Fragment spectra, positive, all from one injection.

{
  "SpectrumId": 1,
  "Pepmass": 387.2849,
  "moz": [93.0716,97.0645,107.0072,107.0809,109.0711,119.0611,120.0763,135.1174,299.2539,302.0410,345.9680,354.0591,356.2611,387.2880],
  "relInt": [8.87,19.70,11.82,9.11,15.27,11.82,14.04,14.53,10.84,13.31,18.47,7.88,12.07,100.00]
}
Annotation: Small ions: 135.1174 C10H15+. Eluted at 339 s.

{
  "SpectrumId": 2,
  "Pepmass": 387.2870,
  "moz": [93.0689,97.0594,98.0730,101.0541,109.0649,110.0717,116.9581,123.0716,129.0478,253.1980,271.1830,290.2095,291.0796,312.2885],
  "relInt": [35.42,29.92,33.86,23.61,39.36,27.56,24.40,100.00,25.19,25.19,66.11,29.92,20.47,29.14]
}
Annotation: Best ion formula, uncertain: C25H39O3+. Much of the strong signal is not assigned to this ion. Eluted at 305 s.

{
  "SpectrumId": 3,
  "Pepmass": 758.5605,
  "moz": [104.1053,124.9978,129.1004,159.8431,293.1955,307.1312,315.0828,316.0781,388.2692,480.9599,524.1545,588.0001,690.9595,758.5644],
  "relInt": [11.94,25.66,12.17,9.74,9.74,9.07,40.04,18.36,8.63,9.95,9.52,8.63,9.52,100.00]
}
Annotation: Best ion formula, uncertain: C42H81NO8P+. A better scan would help confirm this. Eluted at 431 s.

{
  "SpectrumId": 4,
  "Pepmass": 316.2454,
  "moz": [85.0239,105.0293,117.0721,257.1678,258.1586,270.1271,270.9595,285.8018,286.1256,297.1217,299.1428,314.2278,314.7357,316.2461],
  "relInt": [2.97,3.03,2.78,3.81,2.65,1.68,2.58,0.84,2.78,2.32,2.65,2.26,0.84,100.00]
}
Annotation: Best ion formula, uncertain: C17H34NO4+. Eluted at 481 s.

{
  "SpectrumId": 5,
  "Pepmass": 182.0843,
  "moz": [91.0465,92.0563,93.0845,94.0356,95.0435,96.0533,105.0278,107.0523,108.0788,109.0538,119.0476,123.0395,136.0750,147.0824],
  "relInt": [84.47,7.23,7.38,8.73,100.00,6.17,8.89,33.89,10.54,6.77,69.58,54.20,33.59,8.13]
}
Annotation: Precursor loses C2H5NO2 to 107.0523. Eluted at 125 s.

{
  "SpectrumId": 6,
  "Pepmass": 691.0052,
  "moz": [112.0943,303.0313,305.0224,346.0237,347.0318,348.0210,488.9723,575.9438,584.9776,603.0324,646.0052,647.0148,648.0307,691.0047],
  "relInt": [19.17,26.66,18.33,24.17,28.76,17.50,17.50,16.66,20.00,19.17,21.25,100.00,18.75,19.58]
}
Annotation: Precursor loses CO2 to 647.0148. Eluted at 222 s.

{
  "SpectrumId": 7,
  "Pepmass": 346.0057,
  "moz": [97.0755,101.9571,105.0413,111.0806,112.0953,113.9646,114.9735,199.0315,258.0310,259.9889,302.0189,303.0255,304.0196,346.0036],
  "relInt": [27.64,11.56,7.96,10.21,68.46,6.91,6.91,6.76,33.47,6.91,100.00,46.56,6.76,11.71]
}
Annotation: Small ions: 111.0806 C7H11O+, 97.0755 C5H9N2+. Eluted at 333 s.

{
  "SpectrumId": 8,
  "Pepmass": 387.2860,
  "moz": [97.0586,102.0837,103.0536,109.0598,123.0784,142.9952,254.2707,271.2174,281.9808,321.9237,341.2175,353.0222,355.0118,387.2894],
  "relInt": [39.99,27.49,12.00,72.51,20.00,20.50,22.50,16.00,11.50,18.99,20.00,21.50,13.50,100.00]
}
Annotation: Best ion formula, uncertain: C25H39O3+. Much of the strong signal is not assigned to this ion. Eluted at 404 s.

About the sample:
Species: Homo sapiens
Mass spectrometer: micrOTOF-Q II
Study design: Metabolomics and lipidomics of cells infected with SARS-CoV-2 to find biomarkers of the inflammatory condition.
This injection: method: HPLC-MS, micrOTOF-Q II
Dataset: Study on the metabolomics and lipidomics approach of cells infected by SARS-CoV-2 virus (Brazil)
Keywords: mass spectrometry, metabolomics, lipidomics, SARS-CoV-2
MassIVE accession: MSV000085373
